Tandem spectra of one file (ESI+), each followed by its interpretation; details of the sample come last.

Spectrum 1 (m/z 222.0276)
86.0955;10 "C5H12N+"
104.1062;14 "C5H14NO+ choline"
105.1116;2
136.9327;2
145.0153;1
162.9549;30 "C2H5KO4P+ (C3H9N lost)"
222.0280;100 "precursor"
-> [M+K]+ of C5H14NO4P, probably Phosphocholine, C[N+](C)(C)CCOP(=O)([O-])O. Likely class: Organic phosphoric acids and derivatives. (p = 0.77). Retention time: 16 s.
Ranked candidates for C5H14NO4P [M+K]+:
Phosphocholine, C[N+](C)(C)CCOP(=O)([O-])O: 77%
none of these: 23%

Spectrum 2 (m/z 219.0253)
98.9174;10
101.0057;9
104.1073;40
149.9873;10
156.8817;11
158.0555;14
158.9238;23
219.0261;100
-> Reads as inorganic or metal-containing ion. A better scan would help confirm this. (p = 0.65). Retention time: 16 s.

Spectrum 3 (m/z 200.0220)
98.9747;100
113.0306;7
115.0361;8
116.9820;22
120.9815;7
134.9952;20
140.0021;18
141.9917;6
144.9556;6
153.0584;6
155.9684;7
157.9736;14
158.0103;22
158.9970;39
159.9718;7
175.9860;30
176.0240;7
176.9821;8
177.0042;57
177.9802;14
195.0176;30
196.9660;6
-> Reads as calcium adduct ion (CaC6H10NO4+). (p = 0.97). Retention time: 39 s.

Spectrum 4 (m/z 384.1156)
137.0425;10
160.0618;11 "C7H6N5+"
161.1302;14
162.0701;11
188.0568;18
189.0574;11
192.0459;8
206.0629;13
220.0030;15
236.0342;10
237.0432;10
252.0694;100 "C8H14NO8+"
258.8634;10
276.8267;13
281.0339;9
299.1577;10
303.1889;10
338.8088;9
341.2344;11
342.1411;9
359.2475;29
384.1147;96 "precursor"
-> [M+H]+ of C14H17N5O8, probably S-N6-succinyladenosine, O=C(O)CC(Nc1ncnc2c1ncn2C1OC(CO)C(O)C1O)C(=O)O. A better scan would help confirm this. (p = 0.73). Retention time: 76 s.
Ranked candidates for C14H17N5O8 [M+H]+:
S-N6-succinyladenosine, O=C(O)CC(Nc1ncnc2c1ncn2C1OC(CO)C(O)C1O)C(=O)O: 73%
none of these: 27%

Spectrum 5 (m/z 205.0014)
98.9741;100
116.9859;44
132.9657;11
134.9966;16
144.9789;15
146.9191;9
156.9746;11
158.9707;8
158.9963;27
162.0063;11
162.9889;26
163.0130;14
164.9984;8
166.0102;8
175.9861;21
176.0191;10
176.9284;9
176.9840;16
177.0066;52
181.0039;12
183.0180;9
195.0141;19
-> Best ion formula, uncertain: C6H6ClN2O4+. A better scan would help confirm this. Retention time: 100 s.

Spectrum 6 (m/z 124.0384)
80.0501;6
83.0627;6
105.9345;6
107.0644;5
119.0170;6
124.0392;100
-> Best ion formula, uncertain: C6H6NO2+. Retention time: 111 s.

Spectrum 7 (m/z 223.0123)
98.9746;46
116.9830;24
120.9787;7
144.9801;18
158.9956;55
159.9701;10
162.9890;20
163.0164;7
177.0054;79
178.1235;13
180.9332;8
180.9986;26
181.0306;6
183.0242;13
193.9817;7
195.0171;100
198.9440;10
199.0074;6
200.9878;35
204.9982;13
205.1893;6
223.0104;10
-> Precursor loses CO to 195.0171, CH2O2 to 177.0054, CH2O2 + H2O to 158.9956. Formula candidates: C6H8ClN2O5+ (49% of fragment height). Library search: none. Retention time: 114 s.

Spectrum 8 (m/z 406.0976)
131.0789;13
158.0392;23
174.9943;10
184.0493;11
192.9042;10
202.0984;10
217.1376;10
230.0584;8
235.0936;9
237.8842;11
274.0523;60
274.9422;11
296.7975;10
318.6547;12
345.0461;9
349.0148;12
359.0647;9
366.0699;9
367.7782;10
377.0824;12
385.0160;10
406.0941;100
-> Best ion formula, uncertain: C14H17N5NaO8+. Another ion of the same compound would help confirm this. Retention time: 197 s.

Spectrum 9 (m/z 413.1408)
86.0897;6
102.0599;9
134.0728;7
136.0612;63 "C5H6N5+"
152.0717;7
162.0383;42 "C5H8NO5+"
163.0409;6
174.9598;7
177.0677;6
187.1096;6
197.0327;8
226.1433;7 "C12H20NO3+"
228.9011;7
237.9258;6
260.9368;7
271.1401;9
276.1605;7
281.0960;100
282.0925;13 "C8H16N3O8+"
305.0444;8 "C7H9N6O8+"
375.4105;11
395.1516;7
-> [M+H]+ of C15H20N6O8; probably N6-Threonylcarbamoyladenosine, CC(O)C(NC(=O)Nc1ncnc2c1ncn2C1OC(CO)C(O)C1O)C(=O)O or a near isomer. Likely class: Purine nucleosides. (p = 0.75). Retention time: 215 s.
Ranked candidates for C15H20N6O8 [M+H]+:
N6-Threonylcarbamoyladenosine, CC(O)C(NC(=O)Nc1ncnc2c1ncn2C1OC(CO)C(O)C1O)C(=O)O: 47%
CC(O)C(NC(=O)Nc1ncnc2c1ncn2C1(O)COC(CO)C1O)C(=O)O: 4%
CC(O)C(NC(=O)Nc1ncnc2c1ncn2C1(CO)OCC(O)C1O)C(=O)O: 3%
none of these: 46%

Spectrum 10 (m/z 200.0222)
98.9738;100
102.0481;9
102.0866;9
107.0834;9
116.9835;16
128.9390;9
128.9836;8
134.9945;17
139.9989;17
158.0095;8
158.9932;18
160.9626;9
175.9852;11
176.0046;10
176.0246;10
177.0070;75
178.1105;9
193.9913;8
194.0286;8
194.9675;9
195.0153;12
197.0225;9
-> Reads as calcium adduct ion (CaC6H10NO4+). A better scan would help confirm this. (p = 0.94). Retention time: 216 s.

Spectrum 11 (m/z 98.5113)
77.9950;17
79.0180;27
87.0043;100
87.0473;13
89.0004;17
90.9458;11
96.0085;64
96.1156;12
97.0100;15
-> No confident formula. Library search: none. Retention time: 228 s.

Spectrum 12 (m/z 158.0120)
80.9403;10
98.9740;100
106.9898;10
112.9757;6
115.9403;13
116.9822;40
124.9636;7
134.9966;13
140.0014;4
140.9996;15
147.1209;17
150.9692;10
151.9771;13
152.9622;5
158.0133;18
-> Best ion formula, uncertain: C2H8NO5S+. Another ion of the same compound would help confirm this. Retention time: 238 s.

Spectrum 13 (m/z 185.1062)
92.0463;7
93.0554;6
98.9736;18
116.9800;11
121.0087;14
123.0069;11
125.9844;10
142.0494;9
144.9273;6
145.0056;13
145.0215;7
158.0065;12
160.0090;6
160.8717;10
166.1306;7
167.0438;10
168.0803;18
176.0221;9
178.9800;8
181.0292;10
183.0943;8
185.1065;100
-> Best ion formula, uncertain: C12H13N2+. This spectrum alone may not be enough to confirm it. Retention time: 246 s.

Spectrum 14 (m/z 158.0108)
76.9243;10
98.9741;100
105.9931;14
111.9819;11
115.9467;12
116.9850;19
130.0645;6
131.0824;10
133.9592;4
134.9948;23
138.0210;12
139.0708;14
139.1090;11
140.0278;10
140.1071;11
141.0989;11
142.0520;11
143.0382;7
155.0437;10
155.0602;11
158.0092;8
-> Best ion formula, uncertain: C2H8NO5S+. Another ion of the same compound would help confirm this. Retention time: 260 s.

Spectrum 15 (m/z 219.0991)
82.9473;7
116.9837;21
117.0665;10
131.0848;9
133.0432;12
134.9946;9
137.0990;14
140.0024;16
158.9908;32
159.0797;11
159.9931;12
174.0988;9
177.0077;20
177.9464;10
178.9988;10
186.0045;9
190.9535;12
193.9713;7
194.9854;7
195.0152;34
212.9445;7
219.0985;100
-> Ion formula C11H16NaO3+; adduct and structure open. Another ion of the same compound would help confirm this. Some main peaks are unassigned, so the spectrum may be mixed. Retention time: 268 s.

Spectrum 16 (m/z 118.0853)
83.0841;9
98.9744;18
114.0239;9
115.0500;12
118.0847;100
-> Best ion formula, uncertain: C5H12NO2+. A better scan would help confirm this. Retention time: 271 s.

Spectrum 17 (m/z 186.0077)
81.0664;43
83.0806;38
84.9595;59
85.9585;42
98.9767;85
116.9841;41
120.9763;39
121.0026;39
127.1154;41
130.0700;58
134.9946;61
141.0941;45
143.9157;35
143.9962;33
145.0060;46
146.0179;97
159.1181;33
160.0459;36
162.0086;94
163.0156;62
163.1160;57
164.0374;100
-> Precursor loses C2H2O to 143.9962. No confident formula. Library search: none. Retention time: 271 s.

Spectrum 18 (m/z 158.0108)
95.0840;10
98.9743;100 "H3O4S+ (C2H5NO lost)"
110.0247;12
111.1148;9
113.0062;8
115.9532;8
116.9846;30
117.9824;5
124.9881;10
129.0666;9
132.9548;9
132.9753;11
134.9942;18
139.9852;10
143.0110;8
143.9503;6
147.0035;13
150.0062;11
150.8387;7
150.8837;7
153.0049;7
158.0107;12 "precursor"
-> Best ion formula, uncertain: C2H8NO5S+. Another ion of the same compound would help confirm this. (p = 0.86). Retention time: 280 s.

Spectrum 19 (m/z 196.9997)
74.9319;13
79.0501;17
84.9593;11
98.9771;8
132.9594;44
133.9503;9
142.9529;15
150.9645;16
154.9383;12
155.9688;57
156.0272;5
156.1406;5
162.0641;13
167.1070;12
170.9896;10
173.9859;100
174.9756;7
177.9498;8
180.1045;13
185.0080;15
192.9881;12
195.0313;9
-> Best ion formula, uncertain: C7H5N2O3S+. A better scan would help confirm this. Some main peaks are unassigned, so the spectrum may be mixed. Retention time: 281 s.

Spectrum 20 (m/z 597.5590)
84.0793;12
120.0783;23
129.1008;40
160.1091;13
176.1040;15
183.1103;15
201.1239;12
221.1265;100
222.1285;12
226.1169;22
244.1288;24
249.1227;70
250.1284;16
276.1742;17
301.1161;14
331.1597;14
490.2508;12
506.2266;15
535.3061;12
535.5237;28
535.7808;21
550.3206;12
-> Formula candidates: C36H73N2O4+ (52% of fragment height). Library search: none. Retention time: 297 s.

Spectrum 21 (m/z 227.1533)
139.9995;15
158.0108;10
176.0189;5
184.0979;100 "C12H12N2+•"
185.1031;20
204.0243;5
227.1532;58 "precursor"
-> Tentatively N-Isopropyl-N-phenyl-p-phenylenediamine, CC(C)Nc1ccc(Nc2ccccc2)cc1 (C15H18N2, [M+H]+). A better scan would help confirm this. (p = 0.54). Retention time: 301 s.
Ranked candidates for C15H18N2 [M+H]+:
N-Isopropyl-N-phenyl-p-phenylenediamine, CC(C)Nc1ccc(Nc2ccccc2)cc1: 54%
4-N-phenyl-4-N-propan-2-ylbenzene-1,4-diamine, CC(C)N(c1ccccc1)c1ccc(N)cc1: 7%
none of these: 39%

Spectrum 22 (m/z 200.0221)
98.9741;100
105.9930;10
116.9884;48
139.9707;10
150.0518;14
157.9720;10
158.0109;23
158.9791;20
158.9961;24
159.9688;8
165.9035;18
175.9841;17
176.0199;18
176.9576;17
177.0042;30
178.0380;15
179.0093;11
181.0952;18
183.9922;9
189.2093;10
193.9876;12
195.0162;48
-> Reads as calcium adduct ion (CaC6H10NO4+). (p = 0.97). Retention time: 305 s.

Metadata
Organism: Mus musculus
Mass spectrometer: maXis
Health: autism spectrum disorder model
Study: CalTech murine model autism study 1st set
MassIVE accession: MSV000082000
